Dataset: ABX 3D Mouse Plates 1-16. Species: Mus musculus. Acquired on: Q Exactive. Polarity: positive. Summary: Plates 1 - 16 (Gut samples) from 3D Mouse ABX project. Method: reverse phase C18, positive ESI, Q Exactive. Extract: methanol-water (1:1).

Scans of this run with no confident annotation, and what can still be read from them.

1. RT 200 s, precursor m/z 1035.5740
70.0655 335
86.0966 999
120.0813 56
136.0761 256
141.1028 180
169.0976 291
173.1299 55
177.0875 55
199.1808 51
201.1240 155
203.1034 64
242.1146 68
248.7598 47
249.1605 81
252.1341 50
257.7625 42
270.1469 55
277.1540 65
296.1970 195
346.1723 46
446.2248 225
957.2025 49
Likely formula C48H78N10O15 ([M+H]+, ion C48H79N10O15+). Estimated probability 0.74.
Peak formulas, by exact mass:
- 296.1970 C15H26N3O3+
- 270.1469 C13H16N7+
- 252.1341 C12H18N3O3+
- 249.1605 C14H21N2O2+
- 201.1240 C9H17N2O3+
- 199.1808 C11H23N2O+
- 177.0875 C6H13N2O4+
- 169.0976 C8H13N2O2+
- 141.1028 C7H13N2O+
- 136.0761 C8H10NO+
- 120.0813 C8H10N+
- 86.0966 C5H12N+
- 70.0655 C4H8N+

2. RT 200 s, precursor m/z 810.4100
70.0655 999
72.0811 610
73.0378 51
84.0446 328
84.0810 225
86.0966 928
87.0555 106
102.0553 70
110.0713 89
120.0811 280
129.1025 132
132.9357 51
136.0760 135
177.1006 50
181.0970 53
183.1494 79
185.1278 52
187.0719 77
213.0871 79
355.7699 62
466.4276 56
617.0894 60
Ion formula probably C37H57N9NaO10+. Another ion of the same compound would help confirm this. Estimated probability 0.64.
Peak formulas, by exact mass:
- 187.0719 C7H11N2O4+
- 183.1494 C10H19N2O+
- 181.0970 C9H13N2O2+
- 177.1006 C8H14N2NaO+
- 136.0760 C8H10NO+
- 129.1025 C6H13N2O+
- 120.0811 C8H10N+
- 110.0713 C5H8N3+
- 102.0553 C4H8NO2+
- 87.0555 C3H7N2O+
- 86.0966 C5H12N+
- 84.0810 C5H10N+
- 84.0446 C4H6NO+
- 72.0811 C4H10N+
- 70.0655 C4H8N+

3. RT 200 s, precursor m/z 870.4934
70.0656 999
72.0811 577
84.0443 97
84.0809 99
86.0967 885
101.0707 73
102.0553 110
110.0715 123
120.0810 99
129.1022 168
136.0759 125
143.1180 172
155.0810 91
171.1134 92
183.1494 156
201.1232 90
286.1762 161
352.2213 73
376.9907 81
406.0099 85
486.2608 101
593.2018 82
Ion formula probably C39H68N9O13+. Another ion of the same compound would help confirm this. Estimated probability 0.55.
Peak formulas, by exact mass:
- 486.2608 C26H36N3O6+
- 352.2213 C14H26N9O2+
- 286.1762 C13H24N3O4+
- 201.1232 C9H17N2O3+
- 183.1494 C10H19N2O+
- 171.1134 C8H15N2O2+
- 155.0810 C7H11N2O2+
- 143.1180 C7H15N2O+
- 136.0759 C8H10NO+
- 129.1022 C6H13N2O+
- 120.0810 C8H10N+
- 110.0715 C5H8N3+
- 102.0553 C4H8NO2+
- 101.0707 C4H9N2O+
- 86.0967 C5H12N+
- 84.0809 C5H10N+
- 84.0443 C4H6NO+
- 72.0811 C4H10N+
- 70.0656 C4H8N+

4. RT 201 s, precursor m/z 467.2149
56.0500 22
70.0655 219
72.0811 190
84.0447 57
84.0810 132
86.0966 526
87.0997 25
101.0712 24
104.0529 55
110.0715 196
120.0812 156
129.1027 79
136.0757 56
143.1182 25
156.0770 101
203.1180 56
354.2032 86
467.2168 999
[M+Na]+ of C24H32N2O6; best candidate, uncertain: JBIR-94, COc1cc(CCC(=O)NCCCCNC(=O)CCc2ccc(O)c(OC)c2)ccc1O. Another ion of the same compound would help confirm this. Estimated probability 0.54.
Peak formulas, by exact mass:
- 467.2168 precursor
- 354.2032 C19H30O6+•
- 203.1180 C12H15N2O+
- 143.1182 C7H15N2O+
- 136.0757 C8H10NO+
- 129.1027 C6H13N2O+
- 120.0812 C8H10N+
- 101.0712 C4H9N2O+
- 86.0966 C5H12N+
- 84.0810 C5H10N+
- 84.0447 C4H6NO+
- 72.0811 C4H10N+
- 70.0655 C4H8N+
- 56.0500 C3H6N+

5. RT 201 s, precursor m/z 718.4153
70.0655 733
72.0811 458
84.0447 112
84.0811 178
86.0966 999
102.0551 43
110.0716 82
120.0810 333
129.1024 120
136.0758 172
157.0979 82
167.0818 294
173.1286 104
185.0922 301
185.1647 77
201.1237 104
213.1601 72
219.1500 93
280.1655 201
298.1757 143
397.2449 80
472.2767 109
Likely formula C35H55N7O9 ([M+H]+, ion C35H56N7O9+). Estimated probability 0.73.
Peak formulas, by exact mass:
- 472.2767 C21H38N5O7+
- 280.1655 C14H22N3O3+
- 219.1500 C13H19N2O+
- 213.1601 C11H21N2O2+
- 201.1237 C9H17N2O3+
- 185.1647 C10H21N2O+
- 185.0922 C8H13N2O3+
- 173.1286 C8H17N2O2+
- 167.0818 C8H11N2O2+
- 157.0979 C7H13N2O2+
- 136.0758 C8H10NO+
- 129.1024 C6H13N2O+
- 120.0810 C8H10N+
- 110.0716 C5H8N3+
- 102.0551 C4H8NO2+
- 86.0966 C5H12N+
- 84.0811 C5H10N+
- 84.0447 C4H6NO+
- 72.0811 C4H10N+
- 70.0655 C4H8N+

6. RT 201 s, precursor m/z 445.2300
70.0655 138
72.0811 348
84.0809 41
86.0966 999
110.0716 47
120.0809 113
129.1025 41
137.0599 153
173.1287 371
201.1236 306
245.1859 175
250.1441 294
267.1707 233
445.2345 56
Small ions: 173.1287 C8H17N2O2+, 120.0809 C8H10N+, 86.0966 C5H12N+, 72.0811 C4H10N+, 70.0655 C4H8N+. Commonly read as 86.0966 (leucine or isoleucine immonium), though other structures fit. Formula candidates: C19H33N4O8+, score 0.14. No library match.

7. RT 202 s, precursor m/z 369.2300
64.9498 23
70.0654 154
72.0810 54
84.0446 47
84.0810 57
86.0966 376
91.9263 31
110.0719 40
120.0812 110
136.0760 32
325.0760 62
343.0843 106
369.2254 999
Small ions: 136.0760 C8H10NO+, 120.0812 C8H10N+, 110.0719 C5H8N3+, 86.0966 C5H12N+, 84.0810 C5H10N+, 84.0446 C4H6NO+, 72.0810 C4H10N+, 70.0654 C4H8N+. Commonly read as 120.0812 (phenylalanine immonium), 86.0966 (leucine or isoleucine immonium), 84.0810 (lysine or pipecolate immonium), though other structures fit. Formula candidates: C19H34N2O3P+, score 0.12. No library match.

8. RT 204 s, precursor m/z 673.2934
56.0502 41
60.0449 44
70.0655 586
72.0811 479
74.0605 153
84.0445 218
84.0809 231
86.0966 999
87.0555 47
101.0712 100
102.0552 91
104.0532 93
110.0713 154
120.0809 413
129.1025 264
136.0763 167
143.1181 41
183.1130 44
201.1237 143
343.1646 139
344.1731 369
Small ions: 136.0763 C8H10NO+, 129.1025 C6H13N2O+, 120.0809 C8H10N+, 110.0713 C5H8N3+, 102.0552 C4H8NO2+, 101.0712 C4H9N2O+, 86.0966 C5H12N+, 84.0809 C5H10N+, 84.0445 C4H6NO+, 74.0605 C3H8NO+, 72.0811 C4H10N+, 70.0655 C4H8N+. Commonly read as 136.0763 (tyrosine immonium), 120.0809 (phenylalanine immonium), 110.0713 (histidine immonium), though other structures fit. Formula candidates: C29H45N4O14+, score 0.14. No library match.

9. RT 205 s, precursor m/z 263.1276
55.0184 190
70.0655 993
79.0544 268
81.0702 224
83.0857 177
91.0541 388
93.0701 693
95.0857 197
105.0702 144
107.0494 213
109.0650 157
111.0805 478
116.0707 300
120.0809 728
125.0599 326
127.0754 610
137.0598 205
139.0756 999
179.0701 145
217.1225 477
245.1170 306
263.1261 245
Neutral losses: H2O to 245.1170, CH2O2 to 217.1225. Small ions: 127.0754 C7H11O2+, 125.0599 C7H9O2+, 120.0809 C8H10N+, 116.0707 C5H10NO2+, 111.0805 C7H11O+, 109.0650 C7H9O+, 107.0494 C7H7O+, 105.0702 C8H9+, 95.0857 C7H11+, 93.0701 C7H9+, 91.0541 C7H7+, 83.0857 C6H11+, 81.0702 C6H9+, 79.0544 C6H7+, 70.0655 C4H8N+, 55.0184 C3H3O+. Commonly read as 120.0809 (phenylalanine immonium), 91.0541 (benzyl or tropylium), 70.0655 (proline immonium), though other structures fit. No confident formula. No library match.

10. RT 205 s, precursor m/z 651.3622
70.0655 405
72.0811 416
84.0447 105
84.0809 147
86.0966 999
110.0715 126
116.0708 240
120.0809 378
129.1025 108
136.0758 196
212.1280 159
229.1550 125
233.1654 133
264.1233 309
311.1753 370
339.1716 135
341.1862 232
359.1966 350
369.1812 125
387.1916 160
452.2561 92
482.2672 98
Small ions: 136.0758 C8H10NO+, 129.1025 C6H13N2O+, 120.0809 C8H10N+, 116.0708 C5H10NO2+, 110.0715 C5H8N3+, 86.0966 C5H12N+, 84.0809 C5H10N+, 84.0447 C4H6NO+, 72.0811 C4H10N+, 70.0655 C4H8N+. Commonly read as 136.0758 (tyrosine immonium), 120.0809 (phenylalanine immonium), 86.0966 (leucine or isoleucine immonium), though other structures fit. No confident formula. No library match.

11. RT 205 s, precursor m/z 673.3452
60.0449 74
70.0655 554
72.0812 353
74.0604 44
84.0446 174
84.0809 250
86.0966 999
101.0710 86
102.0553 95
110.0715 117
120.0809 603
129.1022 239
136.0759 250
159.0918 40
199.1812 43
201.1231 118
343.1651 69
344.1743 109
Ion formula probably C32H50N4NaO10+. This scan alone may not settle the call. Estimated probability 0.60.
Peak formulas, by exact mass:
- 344.1743 C20H23N3NaO+
- 343.1651 C19H23N2O4+
- 201.1231 C9H17N2O3+
- 199.1812 C11H23N2O+
- 159.0918 C10H11N2+
- 136.0759 C8H10NO+
- 129.1022 C6H13N2O+
- 120.0809 C8H10N+
- 110.0715 C5H8N3+
- 102.0553 C4H8NO2+
- 101.0710 C4H9N2O+
- 86.0966 C5H12N+
- 84.0809 C5H10N+
- 84.0446 C4H6NO+
- 74.0604 C3H8NO+
- 72.0812 C4H10N+
- 70.0655 C4H8N+
- 60.0449 C2H6NO+

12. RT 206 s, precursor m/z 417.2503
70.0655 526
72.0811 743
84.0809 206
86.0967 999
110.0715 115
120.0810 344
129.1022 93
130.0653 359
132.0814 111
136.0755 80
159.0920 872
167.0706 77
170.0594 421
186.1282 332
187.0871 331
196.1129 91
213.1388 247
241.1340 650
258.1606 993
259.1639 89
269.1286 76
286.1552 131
[M+H]+ of C22H32N4O4; a weak lead is CCC(C)C(NC(=O)C(NC(=O)C(N)Cc1c[nH]c2ccccc12)C(C)C)C(=O)O or something close to it. Estimated probability 0.52.
Structure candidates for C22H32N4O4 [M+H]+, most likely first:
- CCC(C)C(NC(=O)C(NC(=O)C(N)Cc1c[nH]c2ccccc12)C(C)C)C(=O)O, p=0.37
- CC(C)CC(NC(=O)C(NC(=O)C(N)Cc1c[nH]c2ccccc12)C(C)C)C(=O)O, p=0.17
- other, p=0.46
Peak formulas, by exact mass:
- 286.1552 C16H20N3O2+
- 269.1286 C16H17N2O2+
- 258.1606 C15H20N3O+
- 241.1340 C15H17N2O+
- 213.1388 C14H17N2+
- 196.1129 C14H14N+
- 187.0871 C11H11N2O+
- 186.1282 C13H16N+
- 170.0594 C11H8NO+
- 167.0706 C9H11O3+
- 159.0920 C10H11N2+
- 136.0755 C8H10NO+
- 132.0814 C9H10N+
- 130.0653 C9H8N+
- 129.1022 C6H13N2O+
- 120.0810 C8H10N+
- 110.0715 C5H8N3+
- 86.0967 C5H12N+
- 84.0809 C5H10N+
- 72.0811 C4H10N+
- 70.0655 C4H8N+

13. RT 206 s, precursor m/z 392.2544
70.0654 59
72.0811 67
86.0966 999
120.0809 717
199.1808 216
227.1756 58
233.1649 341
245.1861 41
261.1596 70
[M+H]+ of C21H33N3O4; a weak lead is Leu-Ile-Phe, CCC(C)C(NC(=O)C(N)CC(C)C)C(=O)NC(Cc1ccccc1)C(=O)O or something close to it. Likely class: Polypeptides. Estimated probability 0.52.
Structure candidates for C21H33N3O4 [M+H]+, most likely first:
- Leu-Leu-Phe, CC(C)CC(N)C(=O)NC(CC(C)C)C(=O)NC(Cc1ccccc1)C(=O)O, p=0.14
- Ile-Leu-Phe, CCC(C)C(N)C(=O)NC(CC(C)C)C(=O)NC(Cc1ccccc1)C(=O)O, p=0.05
- Ile-Ile-Phe, CCC(C)C(N)C(=O)NC(C(=O)NC(Cc1ccccc1)C(=O)O)C(C)CC, p=0.04
- Leu-Ile-Phe, CCC(C)C(NC(=O)C(N)CC(C)C)C(=O)NC(Cc1ccccc1)C(=O)O, p=0.03
- other, p=0.74
Peak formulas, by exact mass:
- 261.1596 C15H21N2O2+
- 245.1861 C12H25N2O3+
- 233.1649 C14H21N2O+
- 227.1756 C12H23N2O2+
- 199.1808 C11H23N2O+
- 120.0809 C8H10N+
- 86.0966 C5H12N+
- 72.0811 C4H10N+
- 70.0654 C4H8N+

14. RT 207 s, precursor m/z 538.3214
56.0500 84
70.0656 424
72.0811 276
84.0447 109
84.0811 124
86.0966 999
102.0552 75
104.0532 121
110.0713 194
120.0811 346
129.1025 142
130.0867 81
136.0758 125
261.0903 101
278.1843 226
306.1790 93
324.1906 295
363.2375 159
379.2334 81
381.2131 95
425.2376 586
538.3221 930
Likely formula C24H45N5O7 ([M+Na]+, ion C24H45N5NaO7+). Estimated probability 0.74.
Peak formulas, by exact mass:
- 538.3221 precursor
- 425.2376 C18H34N4NaO6+
- 381.2131 C18H29N4O5+
- 324.1906 C14H27N3NaO4+
- 306.1790 C14H25N3NaO3+
- 278.1843 C13H25N3NaO2+
- 261.0903 C16H11N3O+•
- 136.0758 C8H10NO+
- 130.0867 C6H12NO2+
- 129.1025 C6H13N2O+
- 120.0811 C8H10N+
- 110.0713 C5H8N3+
- 102.0552 C4H8NO2+
- 86.0966 C5H12N+
- 84.0811 C5H10N+
- 84.0447 C4H6NO+
- 72.0811 C4H10N+
- 70.0656 C4H8N+
- 56.0500 C3H6N+

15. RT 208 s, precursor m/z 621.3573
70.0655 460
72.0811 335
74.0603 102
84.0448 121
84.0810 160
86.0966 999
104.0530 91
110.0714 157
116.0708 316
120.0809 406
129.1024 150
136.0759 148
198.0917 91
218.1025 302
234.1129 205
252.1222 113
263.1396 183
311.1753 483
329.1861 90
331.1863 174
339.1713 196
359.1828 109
Small ions: 136.0759 C8H10NO+, 129.1024 C6H13N2O+, 120.0809 C8H10N+, 116.0708 C5H10NO2+, 110.0714 C5H8N3+, 86.0966 C5H12N+, 84.0810 C5H10N+, 84.0448 C4H6NO+, 74.0603 C3H8NO+, 72.0811 C4H10N+, 70.0655 C4H8N+. Commonly read as 120.0809 (phenylalanine immonium), 110.0714 (histidine immonium), 86.0966 (leucine or isoleucine immonium), though other structures fit. Formula candidates: C28H50N6NaO8+, score 0.09. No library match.
